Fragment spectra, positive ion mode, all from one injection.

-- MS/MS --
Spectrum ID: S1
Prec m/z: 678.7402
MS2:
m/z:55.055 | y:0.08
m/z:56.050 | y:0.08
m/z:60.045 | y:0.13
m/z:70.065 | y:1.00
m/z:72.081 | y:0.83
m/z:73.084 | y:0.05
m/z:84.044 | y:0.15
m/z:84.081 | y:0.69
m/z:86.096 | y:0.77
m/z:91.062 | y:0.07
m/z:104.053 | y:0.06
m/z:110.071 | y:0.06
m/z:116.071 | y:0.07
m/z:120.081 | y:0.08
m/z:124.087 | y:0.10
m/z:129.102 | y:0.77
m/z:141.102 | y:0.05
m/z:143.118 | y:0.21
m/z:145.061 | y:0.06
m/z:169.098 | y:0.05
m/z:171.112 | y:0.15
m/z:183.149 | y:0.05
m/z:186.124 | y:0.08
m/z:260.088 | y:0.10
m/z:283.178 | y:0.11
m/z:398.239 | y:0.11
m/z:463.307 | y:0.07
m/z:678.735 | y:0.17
Small ions: 171.112 C8H15N2O2+, 143.118 C7H15N2O+, 129.102 C6H13N2O+, 86.096 C5H12N+, 84.081 C5H10N+, 84.044 C4H6NO+, 72.081 C4H10N+, 70.065 C4H8N+. Retention 4.2 min.

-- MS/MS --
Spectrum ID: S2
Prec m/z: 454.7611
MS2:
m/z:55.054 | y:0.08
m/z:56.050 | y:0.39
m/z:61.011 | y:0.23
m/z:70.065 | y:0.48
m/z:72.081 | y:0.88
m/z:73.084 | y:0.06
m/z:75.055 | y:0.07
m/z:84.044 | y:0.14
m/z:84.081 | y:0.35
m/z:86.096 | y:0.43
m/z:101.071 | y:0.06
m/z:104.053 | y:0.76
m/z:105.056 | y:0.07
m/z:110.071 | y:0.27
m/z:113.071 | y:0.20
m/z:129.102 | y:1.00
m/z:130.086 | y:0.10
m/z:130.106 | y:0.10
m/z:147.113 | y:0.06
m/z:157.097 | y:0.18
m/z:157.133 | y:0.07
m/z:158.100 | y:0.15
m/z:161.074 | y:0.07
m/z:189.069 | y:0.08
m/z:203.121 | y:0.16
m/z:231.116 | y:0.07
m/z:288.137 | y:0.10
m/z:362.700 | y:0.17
Small ions: 129.102 C6H13N2O+, 113.071 C5H9N2O+, 110.071 C5H8N3+, 86.096 C5H12N+, 84.081 C5H10N+, 72.081 C4H10N+, 70.065 C4H8N+, 56.050 C3H6N+. Retention 3.6 min.

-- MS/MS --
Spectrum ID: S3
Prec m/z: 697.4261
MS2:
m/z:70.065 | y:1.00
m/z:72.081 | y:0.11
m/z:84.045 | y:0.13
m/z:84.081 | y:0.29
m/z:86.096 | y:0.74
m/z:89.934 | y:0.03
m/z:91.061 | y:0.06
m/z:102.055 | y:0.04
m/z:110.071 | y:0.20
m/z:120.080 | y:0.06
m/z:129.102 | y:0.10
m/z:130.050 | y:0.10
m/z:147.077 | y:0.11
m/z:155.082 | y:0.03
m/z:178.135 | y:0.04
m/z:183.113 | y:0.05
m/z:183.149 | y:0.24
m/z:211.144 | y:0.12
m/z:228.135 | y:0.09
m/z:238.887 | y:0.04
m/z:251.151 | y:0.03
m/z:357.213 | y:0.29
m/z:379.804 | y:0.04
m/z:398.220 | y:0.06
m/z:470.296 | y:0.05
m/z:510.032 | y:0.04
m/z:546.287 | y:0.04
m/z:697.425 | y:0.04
Small ions: 147.077 C5H11N2O3+, 130.050 C5H8NO3+, 110.071 C5H8N3+, 86.096 C5H12N+, 84.081 C5H10N+, 84.045 C4H6NO+, 72.081 C4H10N+, 70.065 C4H8N+. Retention 4.4 min.

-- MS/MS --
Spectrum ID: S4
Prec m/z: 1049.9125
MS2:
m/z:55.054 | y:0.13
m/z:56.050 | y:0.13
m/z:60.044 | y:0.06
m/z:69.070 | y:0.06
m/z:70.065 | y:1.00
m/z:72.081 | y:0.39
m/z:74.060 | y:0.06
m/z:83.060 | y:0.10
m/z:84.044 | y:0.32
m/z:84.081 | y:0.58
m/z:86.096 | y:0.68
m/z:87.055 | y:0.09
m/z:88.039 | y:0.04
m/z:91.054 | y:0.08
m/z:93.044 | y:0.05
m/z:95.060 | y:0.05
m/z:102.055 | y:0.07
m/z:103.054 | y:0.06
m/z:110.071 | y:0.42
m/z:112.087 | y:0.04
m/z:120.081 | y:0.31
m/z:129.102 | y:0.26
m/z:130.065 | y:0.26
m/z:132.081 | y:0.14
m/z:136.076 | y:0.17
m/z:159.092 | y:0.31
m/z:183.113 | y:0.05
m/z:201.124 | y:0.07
Small ions: 159.092 C10H11N2+, 120.081 C8H10N+, 110.071 C5H8N3+, 86.096 C5H12N+, 84.081 C5H10N+, 84.044 C4H6NO+, 72.081 C4H10N+, 70.065 C4H8N+. Retention 4.8 min.

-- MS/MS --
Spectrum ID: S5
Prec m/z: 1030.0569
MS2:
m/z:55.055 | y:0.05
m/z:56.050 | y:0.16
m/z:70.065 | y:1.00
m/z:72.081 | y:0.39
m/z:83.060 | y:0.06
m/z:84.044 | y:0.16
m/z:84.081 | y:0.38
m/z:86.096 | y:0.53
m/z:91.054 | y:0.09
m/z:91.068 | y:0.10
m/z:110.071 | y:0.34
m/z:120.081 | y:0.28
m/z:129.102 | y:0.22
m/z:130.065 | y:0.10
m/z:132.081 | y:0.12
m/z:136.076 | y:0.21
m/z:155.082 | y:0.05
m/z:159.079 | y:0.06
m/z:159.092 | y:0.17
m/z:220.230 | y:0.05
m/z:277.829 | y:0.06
Small ions: 136.076 C8H10NO+, 129.102 C6H13N2O+, 120.081 C8H10N+, 110.071 C5H8N3+, 86.096 C5H12N+, 84.081 C5H10N+, 72.081 C4H10N+, 70.065 C4H8N+. Retention 4.9 min.

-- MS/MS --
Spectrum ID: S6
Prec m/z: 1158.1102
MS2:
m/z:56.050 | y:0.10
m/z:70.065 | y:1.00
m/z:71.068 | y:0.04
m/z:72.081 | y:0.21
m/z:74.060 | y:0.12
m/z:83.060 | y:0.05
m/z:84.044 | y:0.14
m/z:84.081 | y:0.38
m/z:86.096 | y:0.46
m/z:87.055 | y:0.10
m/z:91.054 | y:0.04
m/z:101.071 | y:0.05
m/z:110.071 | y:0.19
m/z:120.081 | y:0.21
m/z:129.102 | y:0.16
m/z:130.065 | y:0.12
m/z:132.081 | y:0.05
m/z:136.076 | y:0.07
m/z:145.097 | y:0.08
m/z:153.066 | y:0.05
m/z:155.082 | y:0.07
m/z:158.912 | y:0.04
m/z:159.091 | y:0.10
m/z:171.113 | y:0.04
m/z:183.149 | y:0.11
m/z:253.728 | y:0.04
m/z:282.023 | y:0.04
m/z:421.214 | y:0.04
Small ions: 129.102 C6H13N2O+, 120.081 C8H10N+, 110.071 C5H8N3+, 86.096 C5H12N+, 84.081 C5H10N+, 84.044 C4H6NO+, 72.081 C4H10N+, 70.065 C4H8N+. Retention 4.8 min.

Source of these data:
Organism: Mus musculus
Acquired on: Q Exactive
Sample metadata: material: jejunum; genotype: wild type; extract: 70% methanol
Dataset: BAAT knockout mouse metabolome
Keywords: Mouse, bile acid, BAAT
